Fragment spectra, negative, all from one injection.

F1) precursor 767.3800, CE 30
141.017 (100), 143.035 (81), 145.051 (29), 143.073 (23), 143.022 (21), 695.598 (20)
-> Formula: undetermined. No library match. The spectrum may be mixed. Observed at 1035 s.

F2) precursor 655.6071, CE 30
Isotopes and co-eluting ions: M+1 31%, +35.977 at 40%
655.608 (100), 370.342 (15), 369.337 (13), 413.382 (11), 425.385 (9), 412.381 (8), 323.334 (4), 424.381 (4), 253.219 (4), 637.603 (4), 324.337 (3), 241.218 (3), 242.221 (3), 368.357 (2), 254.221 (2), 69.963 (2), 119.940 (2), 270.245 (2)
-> The ion is C40H80NO5-. The selected precursor is its M+1 isotope peak. Observed at 1040 s.

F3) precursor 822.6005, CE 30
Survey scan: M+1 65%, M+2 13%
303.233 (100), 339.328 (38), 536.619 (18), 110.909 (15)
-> Likely formula C47H86NO8P ([M-H]-, ion C47H85NO8P-). Class: Glycerophospholipids. Observed at 1040 s.
Assigned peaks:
  303.233 C20H31O2-

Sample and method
Organism: Caenorhabditis elegans
MS platform: Thermo Orbitrap ID-X Tribrid
Genotype: osm-8(dr170) mutant
Time: day 1 adult
Material: whole worms (day 1 adults)
Medium: NGM plates with OP50, 51 mM NaCl
Method: negative mode lipidomics, C18
This injection: sample source: C.Elegans tissue
Title: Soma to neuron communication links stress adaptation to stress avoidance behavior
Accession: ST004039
